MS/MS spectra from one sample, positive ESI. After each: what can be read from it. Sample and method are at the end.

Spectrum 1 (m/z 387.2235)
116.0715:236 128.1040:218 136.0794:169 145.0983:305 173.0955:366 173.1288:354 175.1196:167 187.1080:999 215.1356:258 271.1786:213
Ion formula probably C17H31N4O6+. Confidence 0.57. Retention time: 1.3 min.
Possible structures for C17H30N4O6 [M+H]+ (probability): CC(C)C(NC(=O)C(N)C(C)O)C(=O)N1CCCC1C(=O)N(C)CC(=O)O, p=15%; not listed, p=85%
Annotated peaks: m/z 116.0715 C5H10NO2+; m/z 145.0983 C6H13N2O2+; m/z 173.0955 C12H13O+; m/z 173.1288 C8H17N2O2+; m/z 175.1196 C6H15N4O2+; m/z 187.1080 C8H15N2O3+

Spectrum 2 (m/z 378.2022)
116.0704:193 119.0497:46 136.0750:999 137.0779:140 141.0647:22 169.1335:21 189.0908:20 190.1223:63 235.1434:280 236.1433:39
[M+H]+ of C19H27N3O5; probably Tyr-Val-Pro, CC(C)C(NC(=O)C(N)Cc1ccc(O)cc1)C(=O)N1CCCC1C(=O)O or a near isomer. Class: Carboxylic acids and derivatives. Confidence 0.77. Retention time: 1.6 min.
Possible structures for C19H27N3O5 [M+H]+ (probability): Tyr-Val-Pro, CC(C)C(NC(=O)C(N)Cc1ccc(O)cc1)C(=O)N1CCCC1C(=O)O, p=77%; not listed, p=23%
Annotated peaks: m/z 116.0704 C5H10NO2+; m/z 119.0497 C8H7O+; m/z 136.0750 C8H10NO+; m/z 190.1223 C12H16NO+; m/z 235.1434 C13H19N2O2+

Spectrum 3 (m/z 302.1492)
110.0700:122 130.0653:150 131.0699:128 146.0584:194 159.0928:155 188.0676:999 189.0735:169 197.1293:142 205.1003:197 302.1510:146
Ion formula probably C16H20N3O3+. This scan alone may not settle the call. Some main peaks are unassigned, so the spectrum may be mixed. Retention time: 2.0 min.

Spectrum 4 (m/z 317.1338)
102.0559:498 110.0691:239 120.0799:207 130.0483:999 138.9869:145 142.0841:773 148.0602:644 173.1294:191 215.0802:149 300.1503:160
Ion formula probably C13H21N2O7+. Retention time: 2.2 min.

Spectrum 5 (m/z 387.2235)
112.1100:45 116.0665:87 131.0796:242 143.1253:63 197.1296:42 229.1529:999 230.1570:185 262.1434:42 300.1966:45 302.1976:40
Ion formula probably C17H31N4O6+. Retention time: 1.6 min.

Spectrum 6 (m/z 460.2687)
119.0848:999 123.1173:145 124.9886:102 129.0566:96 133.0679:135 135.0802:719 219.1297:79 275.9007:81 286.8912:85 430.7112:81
Composition C26H38NO6+; not identified further. This scan alone may not settle the call. Confidence 0.97. Retention time: 5.4 min.
Annotated peaks: m/z 119.0848 C9H11+; m/z 123.1173 C9H15+; m/z 135.0802 C9H11O+

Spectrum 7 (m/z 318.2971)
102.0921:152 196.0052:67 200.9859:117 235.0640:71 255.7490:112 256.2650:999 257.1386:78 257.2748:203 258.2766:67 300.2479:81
Ion C18H40NO3+, likely [M+H]+ of C18H39NO3; structure open. This scan alone may not settle the call. Confidence 0.73. Retention time: 5.0 min.
Annotated peaks: m/z 102.0921 C5H12NO+; m/z 256.2650 C16H34NO+

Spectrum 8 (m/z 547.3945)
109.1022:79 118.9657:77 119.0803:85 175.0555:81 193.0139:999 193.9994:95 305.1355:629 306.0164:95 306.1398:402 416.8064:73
Composition C33H55O6+; not identified further. This scan alone may not settle the call. Retention time: 9.9 min.

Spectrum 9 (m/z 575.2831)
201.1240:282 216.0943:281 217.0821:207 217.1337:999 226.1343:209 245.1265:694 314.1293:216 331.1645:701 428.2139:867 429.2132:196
Tentatively NC(=O)CCC(NC(=O)C1CCCN1C(=O)C1CCCN1C(=O)C(N)Cc1ccccc1)C(=O)NC(CO)C(=O)O or a related isomer (C27H38N6O8, [M+H]+). This scan alone may not settle the call. Confidence 0.69. Retention time: 1.7 min.
Possible structures for C27H38N6O8 [M+H]+ (probability): NC(=O)CCC(NC(=O)C1CCCN1C(=O)C1CCCN1C(=O)C(N)Cc1ccccc1)C(=O)NC(CO)C(=O)O, p=69%; not listed, p=31%
Annotated peaks: m/z 201.1240 C9H17N2O3+; m/z 217.1337 C13H17N2O+; m/z 226.1343 C14H16N3+; m/z 331.1645 C18H23N2O4+; m/z 428.2139 C18H30N5O7+

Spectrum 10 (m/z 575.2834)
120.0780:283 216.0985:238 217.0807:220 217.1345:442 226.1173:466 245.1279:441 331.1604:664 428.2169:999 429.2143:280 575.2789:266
[M+H]+ of C27H38N6O8; probably NC(=O)CCC(NC(=O)C1CCCN1C(=O)C1CCCN1C(=O)C(N)Cc1ccccc1)C(=O)NC(CO)C(=O)O or a near isomer. Class: Polypeptides. Confidence 0.73. Retention time: 2.0 min.
Possible structures for C27H38N6O8 [M+H]+ (probability): NC(=O)CCC(NC(=O)C1CCCN1C(=O)C1CCCN1C(=O)C(N)Cc1ccccc1)C(=O)NC(CO)C(=O)O, p=73%; not listed, p=27%
Annotated peaks: m/z 216.0985 C8H14N3O4+; m/z 217.1345 C13H17N2O+; m/z 245.1279 C14H17N2O2+; m/z 429.2143 C22H29N4O5+; m/z 575.2789 precursor

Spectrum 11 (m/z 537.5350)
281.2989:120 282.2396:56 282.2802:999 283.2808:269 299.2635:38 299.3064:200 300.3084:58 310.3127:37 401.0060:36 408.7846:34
Tentatively N-[2-(hexadecanoylamino)ethyl]hexadecanamide, CCCCCCCCCCCCCCCC(=O)NCCNC(=O)CCCCCCCCCCCCCCC or a related isomer (C34H68N2O2, [M+H]+). Class: Fatty Acyls. This scan alone may not settle the call. Confidence 0.59. Retention time: 10.4 min.
Possible structures for C34H68N2O2 [M+H]+ (probability): N-[2-(hexadecanoylamino)ethyl]hexadecanamide, CCCCCCCCCCCCCCCC(=O)NCCNC(=O)CCCCCCCCCCCCCCC, p=59%; not listed, p=41%
Annotated peaks: m/z 282.2802 C18H36NO+; m/z 299.3064 C18H39N2O+

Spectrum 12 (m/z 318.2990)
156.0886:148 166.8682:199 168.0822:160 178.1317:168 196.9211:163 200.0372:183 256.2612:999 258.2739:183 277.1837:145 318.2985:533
Ion C18H40NO3+, likely [M+H]+ of C18H39NO3; structure open. Retention time: 5.0 min.

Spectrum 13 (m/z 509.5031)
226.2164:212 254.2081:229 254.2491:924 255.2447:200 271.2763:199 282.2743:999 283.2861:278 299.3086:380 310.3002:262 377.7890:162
Composition C32H65N2O2+; not identified further. This scan alone may not settle the call. Retention time: 9.7 min.

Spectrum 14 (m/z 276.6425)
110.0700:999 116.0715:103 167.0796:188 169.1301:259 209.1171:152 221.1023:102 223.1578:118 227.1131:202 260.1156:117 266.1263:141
Unassigned. Retention time: 1.7 min.

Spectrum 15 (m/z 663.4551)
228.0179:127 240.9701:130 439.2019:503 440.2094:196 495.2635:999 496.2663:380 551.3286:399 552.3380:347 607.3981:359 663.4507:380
Ion C42H64O4P+, likely [M+H]+ of C42H63O4P; structure open. Retention time: 10.4 min.

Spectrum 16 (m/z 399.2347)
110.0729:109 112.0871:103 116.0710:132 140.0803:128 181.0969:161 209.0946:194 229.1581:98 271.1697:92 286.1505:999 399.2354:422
By mass alone: 116.0710 C5H10NO2+. Retention time: 1.9 min.

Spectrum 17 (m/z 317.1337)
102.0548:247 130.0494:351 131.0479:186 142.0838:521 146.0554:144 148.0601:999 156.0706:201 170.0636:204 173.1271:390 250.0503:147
Ion C13H21N2O7+, likely [M+H]+ of C13H20N2O7; structure open. Retention time: 1.9 min.

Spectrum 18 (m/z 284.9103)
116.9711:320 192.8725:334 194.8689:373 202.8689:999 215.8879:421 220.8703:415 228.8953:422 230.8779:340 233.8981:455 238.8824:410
Reads as inorganic or metal-containing ion. This scan alone may not settle the call. Confidence 0.78. Retention time: 10.2 min.

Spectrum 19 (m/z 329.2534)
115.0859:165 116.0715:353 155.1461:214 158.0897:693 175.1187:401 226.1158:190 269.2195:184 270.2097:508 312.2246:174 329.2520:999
Ion C16H33N4O3+, likely [M+H]+ of C16H32N4O3; structure open. Some main peaks are unassigned, so the spectrum may be mixed. Retention time: 4.2 min.

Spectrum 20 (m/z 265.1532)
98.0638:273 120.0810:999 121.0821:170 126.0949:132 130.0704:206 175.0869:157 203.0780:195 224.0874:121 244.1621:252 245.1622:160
Ion formula probably C14H21N2O3+. Some main peaks are unassigned, so the spectrum may be mixed. Retention time: 1.9 min.

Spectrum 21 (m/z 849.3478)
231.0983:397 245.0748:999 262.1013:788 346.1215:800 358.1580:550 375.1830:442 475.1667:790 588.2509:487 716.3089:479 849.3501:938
Ion formula probably C33H53N8O18+. Confidence 0.67. Retention time: 1.5 min.

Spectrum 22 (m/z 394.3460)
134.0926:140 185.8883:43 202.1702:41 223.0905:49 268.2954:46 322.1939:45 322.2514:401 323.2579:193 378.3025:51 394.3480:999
Composition C28H44N+; not identified further. This scan alone may not settle the call. Retention time: 9.1 min.

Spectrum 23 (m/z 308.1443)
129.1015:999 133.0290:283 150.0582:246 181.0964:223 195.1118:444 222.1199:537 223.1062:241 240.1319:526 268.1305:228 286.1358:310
Tentative formulas, best first: C11H22N3O7+ 0.08. Retention time: 1.6 min.

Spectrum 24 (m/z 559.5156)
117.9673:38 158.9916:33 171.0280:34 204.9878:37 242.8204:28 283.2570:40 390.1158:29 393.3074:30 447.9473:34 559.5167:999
Ion formula probably C34H68N2NaO2+. Another ion of the same compound would help confirm this. Retention time: 10.4 min.

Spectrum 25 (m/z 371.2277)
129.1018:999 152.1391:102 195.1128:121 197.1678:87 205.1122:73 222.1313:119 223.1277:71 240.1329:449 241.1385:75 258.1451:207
Ion formula probably C17H31N4O5+. Confidence 0.57. Retention time: 1.6 min.
Annotated peaks: m/z 129.1018 C6H13N2O+; m/z 195.1128 C10H15N2O2+; m/z 223.1277 C8H19N2O5+; m/z 240.1329 C11H18N3O3+; m/z 258.1451 C11H20N3O4+

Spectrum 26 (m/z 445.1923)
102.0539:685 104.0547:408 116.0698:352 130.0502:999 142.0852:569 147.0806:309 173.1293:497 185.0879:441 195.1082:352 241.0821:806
By mass alone: 130.0502 C5H8NO3+, 116.0698 C5H10NO2+, 102.0539 C4H8NO2+. Retention time: 1.8 min.

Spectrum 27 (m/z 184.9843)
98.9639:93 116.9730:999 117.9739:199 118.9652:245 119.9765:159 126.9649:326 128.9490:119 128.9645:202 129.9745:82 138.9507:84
Reads as inorganic or metal-containing ion. Confidence 0.80. Retention time: 10.6 min.

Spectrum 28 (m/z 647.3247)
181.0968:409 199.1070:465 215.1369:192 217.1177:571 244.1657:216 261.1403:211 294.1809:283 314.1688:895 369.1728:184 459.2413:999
Ion C27H47N6O12+, likely [M+H]+ of C27H46N6O12; structure open. Confidence 0.89. Retention time: 2.4 min.
Annotated peaks: m/z 181.0968 C9H13N2O2+; m/z 199.1070 C9H15N2O3+; m/z 217.1177 C9H17N2O4+; m/z 244.1657 C11H22N3O3+; m/z 261.1403 C18H17N2+; m/z 294.1809 C15H24N3O3+

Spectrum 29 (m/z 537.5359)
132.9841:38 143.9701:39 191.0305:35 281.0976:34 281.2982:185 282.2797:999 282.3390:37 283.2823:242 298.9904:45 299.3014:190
Tentatively N-[2-(hexadecanoylamino)ethyl]hexadecanamide, CCCCCCCCCCCCCCCC(=O)NCCNC(=O)CCCCCCCCCCCCCCC or a related isomer (C34H68N2O2, [M+H]+). Class: Fatty Acyls. This scan alone may not settle the call. Confidence 0.59. Retention time: 10.4 min.
Possible structures for C34H68N2O2 [M+H]+ (probability): N-[2-(hexadecanoylamino)ethyl]hexadecanamide, CCCCCCCCCCCCCCCC(=O)NCCNC(=O)CCCCCCCCCCCCCCC, p=59%; not listed, p=41%
Annotated peaks: m/z 282.2797 C18H36NO+

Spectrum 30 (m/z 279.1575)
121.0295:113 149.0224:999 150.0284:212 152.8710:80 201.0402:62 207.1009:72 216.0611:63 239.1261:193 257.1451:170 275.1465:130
Tentatively Dibutyl phthalate, CCCCOC(=O)c1ccccc1C(=O)OCCCC or a related isomer (C16H22O4, [M+H]+). Class: Benzene and substituted derivatives. Confidence 0.60. Retention time: 6.4 min.
Possible structures for C16H22O4 [M+H]+ (probability): Dibutyl phthalate, CCCCOC(=O)c1ccccc1C(=O)OCCCC, p=22%; Diisobutyl phthalate, CC(C)COC(=O)c1ccccc1C(=O)OCC(C)C, p=6%; Butyl isobutyl phthalate, CCCCOC(=O)c1ccccc1C(=O)OCC(C)C, p=4%; Octyl hydrogen phthalate, CCCCCCCCOC(=O)c1ccccc1C(=O)O, p=4%; not listed, p=64%
Annotated peaks: m/z 121.0295 C7H5O2+; m/z 149.0224 C8H5O3+; m/z 207.1009 C12H15O3+; m/z 239.1261 C13H19O4+

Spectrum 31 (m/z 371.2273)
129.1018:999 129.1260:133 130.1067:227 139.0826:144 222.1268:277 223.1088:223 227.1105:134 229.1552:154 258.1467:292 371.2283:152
Composition C17H31N4O5+; not identified further. This scan alone may not settle the call. Confidence 0.98. Retention time: 1.7 min.
Annotated peaks: m/z 129.1018 C6H13N2O+; m/z 222.1268 C16H16N+; m/z 223.1088 C11H15N2O3+; m/z 229.1552 C11H21N2O3+; m/z 371.2283 precursor

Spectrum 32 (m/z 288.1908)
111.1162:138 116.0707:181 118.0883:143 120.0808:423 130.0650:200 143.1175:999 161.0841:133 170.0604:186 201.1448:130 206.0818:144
Ion C13H26N3O4+, likely [M+H]+ of C13H25N3O4; structure open. This scan alone may not settle the call. Confidence 0.78. Retention time: 2.0 min.
Possible structures for C13H25N3O4 [M+H]+ (probability): Val-Ala-Val, CC(NC(=O)C(N)C(C)C)C(=O)NC(C(=O)O)C(C)C, p=8%; Gly-Ile-Val, CCC(C)C(NC(=O)CN)C(=O)NC(C(=O)O)C(C)C, p=5%; Gly-Leu-Val, CC(C)CC(NC(=O)CN)C(=O)NC(C(=O)O)C(C)C, p=3%; not listed, p=84%
Annotated peaks: m/z 111.1162 C8H15+; m/z 116.0707 C5H10NO2+; m/z 120.0808 C8H10N+; m/z 130.0650 C9H8N+; m/z 143.1175 C7H15N2O+

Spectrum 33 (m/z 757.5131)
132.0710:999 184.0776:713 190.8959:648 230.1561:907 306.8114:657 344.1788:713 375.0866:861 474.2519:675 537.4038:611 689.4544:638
Tentatively the lipid LPS 34:5 (C40H70NO9P, [M+NH4]+). Retention time: 8.6 min.

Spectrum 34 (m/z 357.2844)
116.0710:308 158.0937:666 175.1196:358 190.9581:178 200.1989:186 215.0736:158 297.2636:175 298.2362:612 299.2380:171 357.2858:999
Tentatively Arg-C12:0, CCCCCCCCCCCC(=O)NC(CCCNC(=N)N)C(=O)O or a related isomer (C18H36N4O3, [M+H]+). Confidence 0.58. Retention time: 4.8 min.
Possible structures for C18H36N4O3 [M+H]+ (probability): Arg-C12:0, CCCCCCCCCCCC(=O)NC(CCCNC(=N)N)C(=O)O, p=43%; not listed, p=57%
Annotated peaks: m/z 116.0710 C5H10NO2+; m/z 175.1196 C6H15N4O2+; m/z 297.2636 C16H33N4O+; m/z 357.2858 precursor

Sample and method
Acquired on: maXis
Run type: medium control
Method: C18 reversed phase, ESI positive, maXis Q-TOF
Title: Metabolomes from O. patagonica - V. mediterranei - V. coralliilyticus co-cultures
Tags: Coral, vibrio, Coral bleaching
MassIVE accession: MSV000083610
